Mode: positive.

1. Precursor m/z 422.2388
* 81.071 136 = C6H9+
* 83.087 130
* 93.070 177 = C7H9+
* 95.051 118
* 95.086 158 = C7H11+
* 97.065 159 = C6H9O+
* 97.102 212 = C7H13+
* 99.046 145
* 107.086 192 = C8H11+
* 109.066 142 = C7H9O+
* 109.102 198 = C8H13+
* 111.081 133 = C7H11O+
* 121.101 127 = C9H13+
* 125.061 151
* 125.098 344
* 135.081 134 = C9H11O+
* 143.070 346 = C7H11O3+
* 173.120 156 = C12H15N+•
* 189.112 342 = C9H17O4+
* 199.096 312 = C10H15O4+
* 217.107 226 = C10H17O5+
* 227.128 999 = C12H19O4+
* 228.131 183
* 229.143 521 = C12H21O4+
* 245.142 322
* 269.174 221 = C15H25O4+
* 387.201 671 = C19H31O8+ (H2O + NH3 lost)
* 388.204 178
Interpretation: Ion formula probably C19H36NO9+. tR 3.6 min.

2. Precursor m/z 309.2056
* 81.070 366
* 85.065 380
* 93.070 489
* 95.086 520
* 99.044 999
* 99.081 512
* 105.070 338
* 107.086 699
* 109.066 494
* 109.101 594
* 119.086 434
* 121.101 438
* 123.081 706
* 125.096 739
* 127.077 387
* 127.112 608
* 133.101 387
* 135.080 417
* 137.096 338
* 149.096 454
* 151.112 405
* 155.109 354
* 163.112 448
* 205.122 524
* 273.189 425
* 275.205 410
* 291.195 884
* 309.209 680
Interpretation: Losses from the precursor: H2O to 291.195. Small ions: 163.112 C11H15O+, 151.112 C10H15O+, 149.096 C10H13O+, 137.096 C9H13O+, 135.080 C9H11O+, 133.101 C10H13+, 127.112 C8H15O+, 125.096 C8H13O+, 123.081 C8H11O+, 121.101 C9H13+, 119.086 C9H11+, 109.101 C8H13+, 107.086 C8H11+, 105.070 C8H9+, 99.081 C6H11O+, 99.044 C5H7O2+, 95.086 C7H11+, 93.070 C7H9+, 85.065 C5H9O+, 81.070 C6H9+. No confident formula. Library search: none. tR 3.8 min.

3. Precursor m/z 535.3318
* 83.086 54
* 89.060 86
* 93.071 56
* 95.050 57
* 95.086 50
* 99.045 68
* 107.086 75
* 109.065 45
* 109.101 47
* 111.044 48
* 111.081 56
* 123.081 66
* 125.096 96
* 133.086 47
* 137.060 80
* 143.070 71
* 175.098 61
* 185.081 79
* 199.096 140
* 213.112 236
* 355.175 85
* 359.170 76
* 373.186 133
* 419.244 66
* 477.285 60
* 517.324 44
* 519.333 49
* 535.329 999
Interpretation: Small ions: 143.070 C7H11O3+, 133.086 C6H13O3+, 125.096 C8H13O+, 123.081 C8H11O+, 111.081 C7H11O+, 111.044 C6H7O2+, 109.101 C8H13+, 109.065 C7H9O+, 107.086 C8H11+, 99.045 C5H7O2+, 95.086 C7H11+, 95.050 C6H7O+, 93.071 C7H9+, 89.060 C4H9O2+. Commonly read as 133.086 (polyethylene glycol unit), 89.060 (polyethylene glycol unit), though other structures fit. No confident formula. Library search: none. tR 3.9 min.

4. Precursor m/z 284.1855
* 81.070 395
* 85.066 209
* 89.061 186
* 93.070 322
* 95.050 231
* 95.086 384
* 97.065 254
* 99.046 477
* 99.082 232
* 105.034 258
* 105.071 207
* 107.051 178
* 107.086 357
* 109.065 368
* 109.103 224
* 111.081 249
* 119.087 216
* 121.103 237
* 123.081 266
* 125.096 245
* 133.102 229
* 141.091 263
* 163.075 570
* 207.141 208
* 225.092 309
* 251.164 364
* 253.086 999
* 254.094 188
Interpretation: Likely formula C15H22O4 ([M+NH4]+, ion C15H26NO4+). tR 3.7 min.

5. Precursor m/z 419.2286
* 83.086 724 = C6H11+
* 93.070 111 = C7H9+
* 95.086 93 = C7H11+
* 97.102 513 = C7H13+
* 99.045 99 = C5H7O2+
* 107.086 215 = C8H11+
* 111.081 454 = C7H11O+
* 123.081 102 = C8H11O+
* 125.096 757 = C8H13O+
* 129.091 103 = C7H13O2+
* 139.075 103 = C8H11O2+
* 153.091 103 = C9H13O2+
* 157.086 299 = C8H13O3+
* 171.102 144 = C9H15O3+
* 175.096 752 = C8H15O4+
* 189.112 845 = C9H17O4+
* 190.116 92
* 213.112 801 = C11H17O4+
* 214.115 116
* 227.128 999 = C12H19O4+
* 228.131 165
* 231.122 781 = C11H19O5+
* 232.130 118
* 245.138 944 = C12H21O5+
* 246.142 158
* 383.206 252 = C20H31O7+ (2 H2O lost)
* 401.216 577 = C20H33O8+ (H2O lost)
* 402.220 175
Interpretation: Ion formula probably C20H35O9+. Another ion of the same compound would help confirm this. tR 3.8 min.

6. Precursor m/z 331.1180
* 81.070 141 = C6H9+
* 85.066 85
* 93.070 129 = C7H9+
* 95.050 91 = C6H7O+
* 95.086 134 = C7H11+
* 99.044 136 = C5H7O2+
* 107.087 121
* 109.066 170
* 115.087 225
* 123.081 148 = C8H11O+
* 125.096 175 = C8H13O+
* 127.076 97 = C7H11O2+
* 133.102 136 = C10H13+
* 137.060 579 = C8H9O2+
* 149.060 191 = C9H9O2+
* 151.112 162 = C10H15O+
* 167.070 565 = C9H11O3+
* 169.122 127
* 175.114 121
* 183.083 102
* 189.115 104
* 198.188 166
* 211.075 143 = C14H11O2+
* 233.154 206
* 251.164 588
* 271.097 85 = C16H15O4+ (C2H4O2 lost)
* 288.099 219 = C16H16O5+•
* 331.117 999 = precursor
Interpretation: Composition C18H19O6+; not identified further. tR 3.9 min.

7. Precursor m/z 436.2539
* 83.086 352 = C6H11+
* 97.102 269 = C7H13+
* 107.086 79 = C8H11+
* 111.081 260 = C7H11O+
* 125.096 481 = C8H13O+
* 126.100 48
* 129.091 55 = C7H13O2+
* 135.080 54 = C9H11O+
* 139.075 57 = C8H11O2+
* 153.091 57 = C9H13O2+
* 157.086 224 = C8H13O3+
* 171.101 130 = C9H15O3+
* 175.096 550 = C8H15O4+
* 176.100 54
* 189.112 598 = C9H17O4+
* 190.115 73
* 213.112 708 = C11H17O4+
* 214.115 107
* 227.128 873 = C12H19O4+
* 228.131 124
* 231.122 930 = C11H19O5+
* 232.126 144
* 245.138 999 = C12H21O5+
* 246.141 165
* 383.206 271 = C20H31O7+ (2 H2O + NH3 lost)
* 384.209 76
* 401.217 641 = C20H33O8+ (H2O + NH3 lost)
* 402.220 193
Interpretation: Ion formula probably C20H38NO9+. tR 3.8 min.

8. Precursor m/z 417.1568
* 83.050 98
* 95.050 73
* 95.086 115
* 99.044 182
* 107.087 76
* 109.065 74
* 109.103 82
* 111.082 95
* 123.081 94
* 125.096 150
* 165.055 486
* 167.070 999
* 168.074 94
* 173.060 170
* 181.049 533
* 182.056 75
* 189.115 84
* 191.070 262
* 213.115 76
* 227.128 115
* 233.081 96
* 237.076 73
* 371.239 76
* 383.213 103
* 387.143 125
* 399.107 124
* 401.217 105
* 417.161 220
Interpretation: Small ions: 125.096 C8H13O+, 123.081 C8H11O+, 109.065 C7H9O+, 99.044 C5H7O2+, 95.086 C7H11+, 95.050 C6H7O+, 83.050 C5H7O+. Candidate ion formulas, none certain: C21H26N2O5P+ (77% of fragment height). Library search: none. tR 3.9 min.

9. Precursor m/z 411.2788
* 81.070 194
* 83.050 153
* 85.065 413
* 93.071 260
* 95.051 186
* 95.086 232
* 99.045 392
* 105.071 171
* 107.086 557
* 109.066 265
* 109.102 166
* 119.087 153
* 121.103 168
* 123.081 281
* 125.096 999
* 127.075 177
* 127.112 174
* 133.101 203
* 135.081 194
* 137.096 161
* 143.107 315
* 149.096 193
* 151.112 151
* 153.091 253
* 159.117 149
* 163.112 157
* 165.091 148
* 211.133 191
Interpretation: Small ions: 165.091 C10H13O2+, 163.112 C11H15O+, 159.117 C12H15+, 151.112 C10H15O+, 149.096 C10H13O+, 143.107 C8H15O2+, 137.096 C9H13O+, 135.081 C9H11O+, 133.101 C10H13+, 127.112 C8H15O+, 127.075 C7H11O2+, 125.096 C8H13O+, 123.081 C8H11O+, 109.102 C8H13+, 107.086 C8H11+, 99.045 C5H7O2+, 95.086 C7H11+, 85.065 C5H9O+, 83.050 C5H7O+, 81.070 C6H9+. No confident formula. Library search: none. tR 3.6 min.

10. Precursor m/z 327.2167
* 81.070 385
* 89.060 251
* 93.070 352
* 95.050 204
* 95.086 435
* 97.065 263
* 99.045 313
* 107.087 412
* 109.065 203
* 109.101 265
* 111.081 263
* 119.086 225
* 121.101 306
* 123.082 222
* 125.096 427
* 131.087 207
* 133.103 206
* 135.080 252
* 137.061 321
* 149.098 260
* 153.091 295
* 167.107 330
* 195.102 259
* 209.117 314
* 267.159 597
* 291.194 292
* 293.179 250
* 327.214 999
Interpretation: Candidate ion formulas, none certain: C18H31O5+ (80% of fragment height). If C18H31O5+: main product ions: 267.159 C15H23O4+, 209.117 C12H17O3+, 195.102 C11H15O3+, 167.107 C10H15O2+, 153.091 C9H13O2+, 135.080 C9H11O+, 125.096 C8H13O+, 121.101 C9H13+, 119.086 C9H11+, 111.081 C7H11O+, 109.101 C8H13+, 109.065 C7H9O+, 99.045 C5H7O2+, 97.065 C6H9O+, 95.086 C7H11+, 95.050 C6H7O+, 93.070 C7H9+, 81.070 C6H9+. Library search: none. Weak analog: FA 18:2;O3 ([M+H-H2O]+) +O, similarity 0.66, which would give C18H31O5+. tR 3.8 min.

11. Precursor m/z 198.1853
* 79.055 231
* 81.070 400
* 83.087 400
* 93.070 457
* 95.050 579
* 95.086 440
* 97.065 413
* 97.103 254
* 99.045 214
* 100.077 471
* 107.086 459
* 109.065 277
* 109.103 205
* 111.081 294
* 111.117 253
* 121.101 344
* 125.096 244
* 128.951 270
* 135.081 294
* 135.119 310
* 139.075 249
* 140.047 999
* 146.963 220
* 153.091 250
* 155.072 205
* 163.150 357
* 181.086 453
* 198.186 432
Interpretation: Composition C12H24NO+; not identified further. This scan alone may not settle the call. tR 3.8 min.

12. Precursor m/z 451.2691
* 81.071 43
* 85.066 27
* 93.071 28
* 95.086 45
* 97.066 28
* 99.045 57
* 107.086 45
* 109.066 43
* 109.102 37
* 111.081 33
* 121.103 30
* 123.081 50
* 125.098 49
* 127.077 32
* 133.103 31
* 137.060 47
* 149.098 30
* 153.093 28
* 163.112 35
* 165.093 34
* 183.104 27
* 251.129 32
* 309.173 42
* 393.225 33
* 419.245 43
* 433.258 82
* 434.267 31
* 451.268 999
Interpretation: Losses from the precursor: H2O to 433.258, CH4O to 419.245. Small ions: 163.112 C11H15O+, 137.060 C8H9O2+, 123.081 C8H11O+, 111.081 C7H11O+, 109.102 C8H13+, 107.086 C8H11+, 99.045 C5H7O2+, 95.086 C7H11+. No confident formula. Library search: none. tR 3.9 min.

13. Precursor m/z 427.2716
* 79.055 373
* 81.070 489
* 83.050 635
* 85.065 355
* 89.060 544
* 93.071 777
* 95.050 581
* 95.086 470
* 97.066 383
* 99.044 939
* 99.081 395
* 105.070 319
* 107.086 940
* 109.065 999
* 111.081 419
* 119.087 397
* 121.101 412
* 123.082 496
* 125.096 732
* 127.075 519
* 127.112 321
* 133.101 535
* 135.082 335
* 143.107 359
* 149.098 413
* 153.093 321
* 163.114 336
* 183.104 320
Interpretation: Small ions: 143.107 C8H15O2+, 133.101 C10H13+, 127.112 C8H15O+, 127.075 C7H11O2+, 125.096 C8H13O+, 121.101 C9H13+, 111.081 C7H11O+, 109.065 C7H9O+, 107.086 C8H11+, 105.070 C8H9+, 99.081 C6H11O+, 99.044 C5H7O2+, 95.086 C7H11+, 95.050 C6H7O+, 89.060 C4H9O2+, 85.065 C5H9O+, 83.050 C5H7O+, 81.070 C6H9+, 79.055 C6H7+. Commonly read as 89.060 (polyethylene glycol unit), though other structures fit. No confident formula. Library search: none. tR 3.7 min.

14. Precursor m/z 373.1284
* 81.070 55 = C6H9+
* 83.050 40 = C5H7O+
* 83.086 40 = C6H11+
* 93.071 50
* 95.050 46 = C6H7O+
* 95.086 63 = C7H11+
* 97.066 38
* 97.102 37 = C7H13+
* 99.045 76
* 107.087 65
* 109.065 50 = C7H9O+
* 109.103 45
* 111.081 39 = C7H11O+
* 119.086 36 = C9H11+
* 123.081 45 = C8H11O+
* 125.096 77 = C8H13O+
* 133.101 37 = C10H13+
* 137.060 37 = C8H9O2+
* 137.096 52 = C9H13O+
* 149.098 36
* 153.091 51 = C9H13O2+
* 155.107 39 = C9H15O2+
* 343.081 553 = C18H15O7+ (C2H6 lost)
* 344.084 152
* 356.246 46
* 357.097 53 = C19H17O7+ (CH4 lost)
* 358.104 107 = C19H18O7+•
* 373.128 999 = precursor
Interpretation: Ion formula probably C20H21O7+. tR 3.9 min.
Ranked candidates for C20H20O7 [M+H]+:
  Tangeritin, COc1ccc(-c2cc(=O)c3c(OC)c(OC)c(OC)c(OC)c3o2)cc1 0.21
  Auranetin, COc1ccc(-c2oc3c(OC)c(OC)c(OC)cc3c(=O)c2OC)cc1 0.03
  none of these 0.76

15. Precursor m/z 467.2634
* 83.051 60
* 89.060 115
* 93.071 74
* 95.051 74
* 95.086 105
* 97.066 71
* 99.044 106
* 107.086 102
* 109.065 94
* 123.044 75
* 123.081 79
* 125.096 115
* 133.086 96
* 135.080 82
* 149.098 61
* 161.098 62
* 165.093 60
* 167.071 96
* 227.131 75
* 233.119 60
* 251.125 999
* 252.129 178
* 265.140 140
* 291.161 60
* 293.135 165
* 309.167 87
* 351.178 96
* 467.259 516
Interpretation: Small ions: 167.071 C9H11O3+, 135.080 C9H11O+, 133.086 C6H13O3+, 125.096 C8H13O+, 123.081 C8H11O+, 123.044 C7H7O2+, 109.065 C7H9O+, 107.086 C8H11+, 99.044 C5H7O2+, 95.086 C7H11+, 89.060 C4H9O2+. No confident formula. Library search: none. tR 3.6 min.

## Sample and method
Listed for the study as a whole: Homo sapiens, environmental samples
Mass spectrometer: Orbitrap (Q-Exactive)
Study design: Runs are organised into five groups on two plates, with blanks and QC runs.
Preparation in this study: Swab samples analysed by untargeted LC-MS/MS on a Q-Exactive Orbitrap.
Sample: material: swab
